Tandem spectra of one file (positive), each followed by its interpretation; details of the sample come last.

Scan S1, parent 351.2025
80.0505 | 18 <C5H6N+>; 81.0424 | 17; 82.0654 | 26 <C5H8N+>; 85.0180 | 19
90.0542 | 16 <C3H8NO2+>; 97.9861 | 23 <C3NO3+>; 107.0854 | 19 <C8H11+>; 110.0708 | 64 <C5H8N3+>
123.0728 | 17; 136.0730 | 20; 140.9979 | 17; 155.1196 | 17
159.0639 | 22 <C7H11O4+>; 166.0597 | 18 <C7H8N3O2+>; 167.0260 | 21; 188.0630 | 17
192.1111 | 26 <C10H14N3O+>; 202.1138 | 41; 206.1236 | 17; 210.1242 | 192
211.1296 | 17; 222.1324 | 27; 241.9431 | 25; 251.1515 | 80 <C14H21NO3+•>
252.1472 | 27 <C16H18N3+>; 254.1396 | 22 <C13H20NO4+>; 266.1072 | 34; 277.0267 | 17
277.1523 | 24 <C15H21N2O3+>; 278.1871 | 52; 297.6896 | 17; 321.1762 | 17
323.2027 | 19; 326.6839 | 23; 334.1885 | 21; 351.2021 | 1000 <C17H27N4O4+ (precursor)>
Best ion formula, uncertain: C17H27N4O4+. Retention time: 0.7 min.
Ranked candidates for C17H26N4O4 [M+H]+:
- 0.11 CCC(C)C1NC(=O)C(Cc2cnc[nH]2)NC(=O)C(C(C)C)OC1=O (in silico)
- 0.89 other

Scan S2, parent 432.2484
89.0715 | 29; 118.9194 | 23; 130.0644 | 23; 136.9353 | 29
136.9474 | 28; 145.9979 | 70 <C2H6NNaO3P+>; 154.9385 | 28; 163.9571 | 22
176.9911 | 74 <C3H7NaO5P+>; 193.1284 | 36; 194.9983 | 40; 238.2603 | 39
239.2490 | 27; 246.9905 | 28; 265.0123 | 23; 269.0121 | 41
270.0927 | 42; 274.8932 | 23; 280.2654 | 30; 321.0387 | 24
324.9652 | 28; 327.2710 | 22; 353.1423 | 28; 358.9949 | 28
371.1967 | 131 <C17H33NaO5P+>; 372.2016 | 21; 373.2025 | 22; 381.1421 | 34
388.3177 | 25; 389.1157 | 22; 389.2064 | 1000 <C17H35NaO6P+>; 390.2054 | 127
391.2103 | 58; 416.2373 | 27; 425.1835 | 28; 432.2474 | 659 <C19H40NNaO6P+ (precursor)>
Best ion formula, uncertain: C19H40NNaO6P+. Retention time: 4.3 min.

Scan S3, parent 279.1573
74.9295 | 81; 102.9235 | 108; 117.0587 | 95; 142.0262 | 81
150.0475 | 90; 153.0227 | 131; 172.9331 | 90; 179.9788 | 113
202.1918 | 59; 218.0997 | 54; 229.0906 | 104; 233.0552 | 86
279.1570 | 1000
Best ion formula, uncertain: C14H24NaO4+. Another ion of the same compound would help confirm this. Retention time: 4.4 min.

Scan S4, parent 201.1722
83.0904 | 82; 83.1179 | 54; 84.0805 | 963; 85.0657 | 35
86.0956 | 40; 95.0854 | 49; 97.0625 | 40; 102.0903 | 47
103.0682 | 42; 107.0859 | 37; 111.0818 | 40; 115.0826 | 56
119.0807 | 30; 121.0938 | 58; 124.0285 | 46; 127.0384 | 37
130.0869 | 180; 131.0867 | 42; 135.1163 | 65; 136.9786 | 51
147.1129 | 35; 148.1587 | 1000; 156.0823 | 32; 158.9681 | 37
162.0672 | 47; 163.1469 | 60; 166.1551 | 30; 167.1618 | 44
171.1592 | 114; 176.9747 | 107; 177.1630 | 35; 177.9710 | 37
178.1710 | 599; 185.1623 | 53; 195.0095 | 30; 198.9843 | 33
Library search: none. Formula: undetermined. Small ions: 130.0869 C6H12NO2+, 84.0805 C5H10N+. Commonly read as 84.0805 (lysine or pipecolate immonium), though other structures fit. Retention time: 3.4 min.

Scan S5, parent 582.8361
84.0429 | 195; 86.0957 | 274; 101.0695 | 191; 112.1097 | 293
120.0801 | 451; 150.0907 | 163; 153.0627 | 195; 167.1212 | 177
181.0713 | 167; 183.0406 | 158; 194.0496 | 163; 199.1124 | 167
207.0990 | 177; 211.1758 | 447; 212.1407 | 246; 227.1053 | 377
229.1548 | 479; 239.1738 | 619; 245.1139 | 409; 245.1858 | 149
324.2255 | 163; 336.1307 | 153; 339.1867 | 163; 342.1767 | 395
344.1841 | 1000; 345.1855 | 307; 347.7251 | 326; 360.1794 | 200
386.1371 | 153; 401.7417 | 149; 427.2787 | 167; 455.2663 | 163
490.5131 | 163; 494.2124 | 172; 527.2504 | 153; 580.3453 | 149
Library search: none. Formula: undetermined. Small ions: 120.0801 C8H10N+, 101.0695 C4H9N2O+, 86.0957 C5H12N+. Commonly read as 120.0801 (phenylalanine immonium), 86.0957 (leucine or isoleucine immonium), though other structures fit. Retention time: 3.1 min.

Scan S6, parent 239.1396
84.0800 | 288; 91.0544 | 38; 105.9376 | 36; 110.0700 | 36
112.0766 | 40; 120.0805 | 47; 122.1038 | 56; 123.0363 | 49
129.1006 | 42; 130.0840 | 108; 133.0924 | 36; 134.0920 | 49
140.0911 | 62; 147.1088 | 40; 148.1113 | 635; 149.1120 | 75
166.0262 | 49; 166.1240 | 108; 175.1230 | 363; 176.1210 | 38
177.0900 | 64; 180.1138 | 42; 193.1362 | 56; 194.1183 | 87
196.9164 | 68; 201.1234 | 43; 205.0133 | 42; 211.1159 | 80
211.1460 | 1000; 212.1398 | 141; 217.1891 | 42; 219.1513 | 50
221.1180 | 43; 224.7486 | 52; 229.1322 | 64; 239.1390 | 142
Best ion formula, uncertain: C12H19N2O3+. A better scan would help confirm this. Retention time: 1.4 min.

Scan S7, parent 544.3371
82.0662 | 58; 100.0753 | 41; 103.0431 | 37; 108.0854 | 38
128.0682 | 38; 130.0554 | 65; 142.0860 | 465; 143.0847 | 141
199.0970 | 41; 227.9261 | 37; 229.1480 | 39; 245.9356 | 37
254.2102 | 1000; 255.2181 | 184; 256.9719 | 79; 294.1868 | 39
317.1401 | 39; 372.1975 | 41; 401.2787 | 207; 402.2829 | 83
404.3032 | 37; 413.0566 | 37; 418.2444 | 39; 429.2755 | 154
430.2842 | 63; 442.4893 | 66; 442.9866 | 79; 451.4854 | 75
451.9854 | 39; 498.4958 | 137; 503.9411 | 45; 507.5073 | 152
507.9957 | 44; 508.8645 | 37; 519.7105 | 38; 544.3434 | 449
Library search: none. Candidate ion formulas, none certain: C26H52NNaO7P+ (65% of fragment height); C28H51NO7P+ (65% of fragment height). Small ions: 143.0847 C11H11+. Retention time: 3.4 min.

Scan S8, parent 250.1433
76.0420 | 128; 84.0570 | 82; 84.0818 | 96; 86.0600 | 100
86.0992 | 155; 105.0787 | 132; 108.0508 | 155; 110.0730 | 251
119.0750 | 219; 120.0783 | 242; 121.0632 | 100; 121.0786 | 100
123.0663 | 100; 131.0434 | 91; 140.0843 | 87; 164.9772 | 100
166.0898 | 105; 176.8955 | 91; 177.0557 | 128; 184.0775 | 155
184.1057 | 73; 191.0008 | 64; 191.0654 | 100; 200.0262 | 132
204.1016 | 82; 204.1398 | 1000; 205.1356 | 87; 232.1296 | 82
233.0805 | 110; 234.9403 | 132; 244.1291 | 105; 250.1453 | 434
Composition C14H20NO3+; not identified further. Retention time: 2.0 min.

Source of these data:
Organism listed for the study: Homo sapiens
MS platform: maXis
Sample: method: C18 reverse phase, positive ESI, maXis Impact HD; extract: SPE, 100% methanol elution; strain: Fusobacterium nucleatum CTI-06; material: culture supernatant; setting: anaerobic; medium: tryptic soy broth
Data set: HMP cultures full set
Tags: bacteria, cultures, gut
